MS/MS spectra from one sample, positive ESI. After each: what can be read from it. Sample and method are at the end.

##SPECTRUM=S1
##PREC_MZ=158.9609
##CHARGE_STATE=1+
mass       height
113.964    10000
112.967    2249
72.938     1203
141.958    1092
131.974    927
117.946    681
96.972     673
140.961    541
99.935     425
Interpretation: Likely inorganic or metal-containing ion. Eluted at 80 s.

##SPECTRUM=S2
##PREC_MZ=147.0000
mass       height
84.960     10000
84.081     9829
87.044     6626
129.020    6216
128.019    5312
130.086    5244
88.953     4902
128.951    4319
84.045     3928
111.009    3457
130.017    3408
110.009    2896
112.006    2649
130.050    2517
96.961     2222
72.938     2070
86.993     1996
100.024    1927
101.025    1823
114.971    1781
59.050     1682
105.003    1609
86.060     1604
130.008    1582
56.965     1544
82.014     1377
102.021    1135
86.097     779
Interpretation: Not annotated. Eluted at 80 s.

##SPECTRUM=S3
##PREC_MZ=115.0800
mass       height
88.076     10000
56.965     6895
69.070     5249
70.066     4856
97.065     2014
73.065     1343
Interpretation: Not annotated. Eluted at 80 s.

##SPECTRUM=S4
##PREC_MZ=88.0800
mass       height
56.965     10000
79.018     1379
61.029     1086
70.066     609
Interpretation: No confident match or formula. Eluted at 80 s.

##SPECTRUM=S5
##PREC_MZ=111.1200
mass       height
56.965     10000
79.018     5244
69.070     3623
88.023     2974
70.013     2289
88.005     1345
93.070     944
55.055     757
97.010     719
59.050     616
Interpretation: Unassigned. Eluted at 81 s.

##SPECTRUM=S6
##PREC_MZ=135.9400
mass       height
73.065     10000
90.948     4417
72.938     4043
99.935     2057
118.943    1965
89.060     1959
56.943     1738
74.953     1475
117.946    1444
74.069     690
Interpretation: No confident match or formula. Eluted at 82 s.

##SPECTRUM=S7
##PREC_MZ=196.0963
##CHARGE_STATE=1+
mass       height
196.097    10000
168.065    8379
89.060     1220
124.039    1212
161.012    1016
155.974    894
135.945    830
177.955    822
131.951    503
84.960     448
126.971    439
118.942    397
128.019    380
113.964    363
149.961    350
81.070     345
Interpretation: Likely formula C10H14NO3 ([M]+, ion C10H14NO3+). Eluted at 82 s.
Possible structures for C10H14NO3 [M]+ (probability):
CCOC(=O)c1ccc[n+](CCO)c1 (in silico): 0.13
CCOC(=O)c1cc[n+](CCO)cc1 (in silico): 0.07
none of these: 0.80
Peak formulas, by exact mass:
196.097 precursor
168.065 C8H10NO3+ (C2H4 lost)
124.039 C6H6NO2+ (C4H8O lost)
89.060 C4H9O2+
81.070 C6H9+

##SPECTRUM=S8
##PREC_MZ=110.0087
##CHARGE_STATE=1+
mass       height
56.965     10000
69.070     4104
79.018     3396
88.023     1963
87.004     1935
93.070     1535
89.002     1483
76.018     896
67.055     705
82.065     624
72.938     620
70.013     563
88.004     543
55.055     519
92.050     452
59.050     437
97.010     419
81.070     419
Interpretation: No annotation. Eluted at 82 s.

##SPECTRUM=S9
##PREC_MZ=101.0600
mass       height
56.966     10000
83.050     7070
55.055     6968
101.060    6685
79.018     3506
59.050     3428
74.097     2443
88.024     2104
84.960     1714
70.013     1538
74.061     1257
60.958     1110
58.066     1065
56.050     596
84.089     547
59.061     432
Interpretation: Likely formula C5H8O2 ([M+H]+, ion C5H9O2+). Eluted at 82 s.

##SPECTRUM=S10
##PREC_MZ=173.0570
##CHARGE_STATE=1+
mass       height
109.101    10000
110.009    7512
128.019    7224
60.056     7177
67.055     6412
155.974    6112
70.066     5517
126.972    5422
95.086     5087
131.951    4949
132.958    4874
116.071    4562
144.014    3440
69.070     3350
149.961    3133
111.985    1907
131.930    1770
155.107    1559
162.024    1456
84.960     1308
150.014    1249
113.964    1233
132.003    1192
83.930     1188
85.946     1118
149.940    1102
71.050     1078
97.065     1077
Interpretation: Low-mass fragments fit 97.065 C6H9O+, 71.050 C4H7O+, 70.066 C4H8N+, 69.070 C5H9+, 67.055 C5H7+. Possible markers: 70.066 (proline immonium). Eluted at 83 s.

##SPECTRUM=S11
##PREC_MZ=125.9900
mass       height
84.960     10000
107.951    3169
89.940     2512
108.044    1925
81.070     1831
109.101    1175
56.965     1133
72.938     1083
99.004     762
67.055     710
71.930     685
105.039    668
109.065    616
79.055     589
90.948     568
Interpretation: Likely inorganic or metal-containing ion. Eluted at 83 s.

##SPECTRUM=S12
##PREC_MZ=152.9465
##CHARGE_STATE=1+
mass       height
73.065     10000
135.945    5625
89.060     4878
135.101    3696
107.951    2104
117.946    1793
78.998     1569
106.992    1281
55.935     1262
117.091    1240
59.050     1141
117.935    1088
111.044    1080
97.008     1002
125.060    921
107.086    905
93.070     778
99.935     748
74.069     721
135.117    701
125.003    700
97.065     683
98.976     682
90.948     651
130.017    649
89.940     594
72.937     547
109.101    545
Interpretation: Unassigned. Eluted at 83 s.

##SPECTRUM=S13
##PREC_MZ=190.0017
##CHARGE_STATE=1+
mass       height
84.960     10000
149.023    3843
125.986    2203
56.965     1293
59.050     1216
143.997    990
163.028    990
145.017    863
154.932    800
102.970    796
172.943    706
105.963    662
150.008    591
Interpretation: Probably not a sample metabolite as such: calcium adduct ion, CaC4H8NO5+. Eluted at 83 s.

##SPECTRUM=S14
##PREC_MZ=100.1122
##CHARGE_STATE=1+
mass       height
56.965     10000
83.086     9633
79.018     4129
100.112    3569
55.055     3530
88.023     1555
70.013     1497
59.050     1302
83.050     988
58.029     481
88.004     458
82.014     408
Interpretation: Composition C6H14N+; not identified further. Eluted at 84 s.

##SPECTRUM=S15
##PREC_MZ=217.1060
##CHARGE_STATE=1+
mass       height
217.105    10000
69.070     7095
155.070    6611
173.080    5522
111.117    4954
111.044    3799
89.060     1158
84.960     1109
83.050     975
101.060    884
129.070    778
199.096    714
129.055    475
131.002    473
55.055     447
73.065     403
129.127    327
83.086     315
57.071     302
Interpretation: Likely formula C10H16O5 ([M+H]+, ion C10H17O5+). Eluted at 84 s.
Possible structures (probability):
Lactone G (AA-DEG), O=C1CCCCC(=O)OCCOCCO1 as [M+H]+: 0.30
bis(2-hydroxyethyl) hexanedioate, O=C(CCCCC(=O)OCCO)OCCO as [M+H-H2O]+: 0.10
6-[2-(2-hydroxyethoxy)ethoxy]-6-oxohexanoic acid, O=C(O)CCCCC(=O)OCCOCCO as [M+H-H2O]+: 0.03
none of these: 0.57
Peak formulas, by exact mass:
217.105 precursor
199.096 C10H15O4+ (H2O lost)
173.080 C8H13O4+ (C2H4O lost)
155.070 C8H11O3+ (C2H6O2 lost)
129.127 C8H17O+ (C2O4 lost)
129.055 C6H9O3+ (C4H8O2 lost)
111.117 C8H15+
111.044 C6H7O2+
101.060 C5H9O2+
89.060 C4H9O2+
83.086 C6H11+
83.050 C5H7O+
73.065 C4H9O+
69.070 C5H9+
57.071 C4H9+
55.055 C4H7+

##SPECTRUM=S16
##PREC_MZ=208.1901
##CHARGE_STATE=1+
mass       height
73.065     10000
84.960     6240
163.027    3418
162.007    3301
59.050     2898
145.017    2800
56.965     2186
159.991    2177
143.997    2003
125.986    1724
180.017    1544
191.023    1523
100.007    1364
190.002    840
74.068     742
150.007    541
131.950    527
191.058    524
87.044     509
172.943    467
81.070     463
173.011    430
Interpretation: Likely formula C10H22O3 ([M+NH4]+, ion C10H26NO3+). Much of the strong signal is not assigned to this ion. Eluted at 84 s.

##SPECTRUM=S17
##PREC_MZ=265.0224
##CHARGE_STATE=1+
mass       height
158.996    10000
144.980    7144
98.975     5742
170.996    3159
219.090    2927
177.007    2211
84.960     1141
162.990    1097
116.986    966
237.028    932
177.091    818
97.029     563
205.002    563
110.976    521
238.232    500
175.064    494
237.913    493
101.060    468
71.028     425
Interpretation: Probably not a sample metabolite as such: calcium adduct ion, CaC7H13O8+. Eluted at 84 s.

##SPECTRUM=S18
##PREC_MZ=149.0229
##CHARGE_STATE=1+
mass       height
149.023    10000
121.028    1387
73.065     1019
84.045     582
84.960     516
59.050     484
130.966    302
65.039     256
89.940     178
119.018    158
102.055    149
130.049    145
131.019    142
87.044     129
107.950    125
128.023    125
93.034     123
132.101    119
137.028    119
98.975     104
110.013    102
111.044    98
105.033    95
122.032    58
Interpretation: Composition C8H5O3+; not identified further. Eluted at 85 s.

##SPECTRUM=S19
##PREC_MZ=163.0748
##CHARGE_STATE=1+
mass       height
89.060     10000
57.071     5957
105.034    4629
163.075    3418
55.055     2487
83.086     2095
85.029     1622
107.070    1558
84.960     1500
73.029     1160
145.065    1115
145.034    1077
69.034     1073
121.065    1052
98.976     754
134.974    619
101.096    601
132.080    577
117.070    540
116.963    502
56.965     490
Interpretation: Composition C10H11O2+; not identified further. Eluted at 86 s.

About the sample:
Organisms in the study include: Bacteria, Fungi
Acquired on: Q Exactive Plus
Study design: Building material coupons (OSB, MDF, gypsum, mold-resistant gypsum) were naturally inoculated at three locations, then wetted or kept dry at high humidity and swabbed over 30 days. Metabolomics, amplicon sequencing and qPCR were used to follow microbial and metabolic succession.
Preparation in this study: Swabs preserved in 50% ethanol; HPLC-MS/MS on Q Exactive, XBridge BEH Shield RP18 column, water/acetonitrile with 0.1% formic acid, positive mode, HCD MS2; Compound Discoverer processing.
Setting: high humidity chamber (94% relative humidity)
Material: building material coupon swab
Project: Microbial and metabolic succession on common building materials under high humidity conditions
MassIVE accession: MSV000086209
